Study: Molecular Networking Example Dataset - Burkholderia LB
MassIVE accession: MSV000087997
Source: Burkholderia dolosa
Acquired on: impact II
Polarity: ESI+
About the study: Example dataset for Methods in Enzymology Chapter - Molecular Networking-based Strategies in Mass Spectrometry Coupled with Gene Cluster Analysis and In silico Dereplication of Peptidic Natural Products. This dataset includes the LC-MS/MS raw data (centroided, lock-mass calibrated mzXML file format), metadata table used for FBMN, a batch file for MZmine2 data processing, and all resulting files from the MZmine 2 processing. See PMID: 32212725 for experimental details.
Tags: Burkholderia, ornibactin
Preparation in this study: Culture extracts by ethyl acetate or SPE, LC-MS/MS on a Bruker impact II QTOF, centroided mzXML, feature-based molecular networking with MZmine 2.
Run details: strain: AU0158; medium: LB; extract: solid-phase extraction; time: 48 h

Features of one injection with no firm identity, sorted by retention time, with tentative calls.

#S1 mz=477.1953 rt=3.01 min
70.0647,13% [C4H8N+] 138.0529,12% 171.0774,5% 229.1558,30% 237.1228,14%
251.1518,10% 477.1958,100% [precursor]
Likely formula C20H30N4O8 ([M+Na]+, ion C20H30N4NaO8+). This ion alone may not settle the call. Confidence 0.89.

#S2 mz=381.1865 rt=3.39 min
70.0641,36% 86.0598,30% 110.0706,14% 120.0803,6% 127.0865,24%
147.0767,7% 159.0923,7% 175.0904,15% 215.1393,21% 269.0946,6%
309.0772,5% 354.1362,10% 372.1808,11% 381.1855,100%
By mass alone: 86.0598 C4H8NO+, 70.0641 C4H8N+. Formula: undetermined. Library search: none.

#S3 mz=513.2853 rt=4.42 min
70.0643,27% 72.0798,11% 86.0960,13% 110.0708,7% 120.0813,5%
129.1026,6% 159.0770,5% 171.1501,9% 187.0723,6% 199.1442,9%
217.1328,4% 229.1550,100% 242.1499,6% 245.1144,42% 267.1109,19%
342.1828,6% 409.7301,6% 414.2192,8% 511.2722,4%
By mass alone: 86.0960 C5H12N+, 72.0798 C4H10N+, 70.0643 C4H8N+. Formula: undetermined. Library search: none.

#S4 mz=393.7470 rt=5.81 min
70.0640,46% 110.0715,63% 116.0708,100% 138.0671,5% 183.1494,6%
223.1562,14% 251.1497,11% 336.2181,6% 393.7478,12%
By mass alone: 116.0708 C5H10NO2+, 70.0640 C4H8N+. Formula: undetermined. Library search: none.

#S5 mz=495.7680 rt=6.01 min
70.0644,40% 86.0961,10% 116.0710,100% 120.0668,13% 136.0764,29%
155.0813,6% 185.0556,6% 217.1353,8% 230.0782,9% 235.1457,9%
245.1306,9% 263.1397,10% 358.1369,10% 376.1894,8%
By mass alone: 116.0710 C5H10NO2+, 86.0961 C5H12N+, 70.0644 C4H8N+. Formula: undetermined. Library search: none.

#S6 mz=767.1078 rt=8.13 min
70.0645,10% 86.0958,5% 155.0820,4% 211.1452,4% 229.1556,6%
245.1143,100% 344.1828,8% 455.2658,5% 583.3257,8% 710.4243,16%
By mass alone: 86.0958 C5H12N+, 70.0645 C4H8N+. Formula: undetermined. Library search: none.

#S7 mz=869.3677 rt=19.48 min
119.0855,100% [C9H11+] 263.0860,9% 341.1305,14% 395.2362,5% 869.3723,62% [precursor]
Best ion formula, uncertain: C53H59O7P2+. Confidence 0.53.
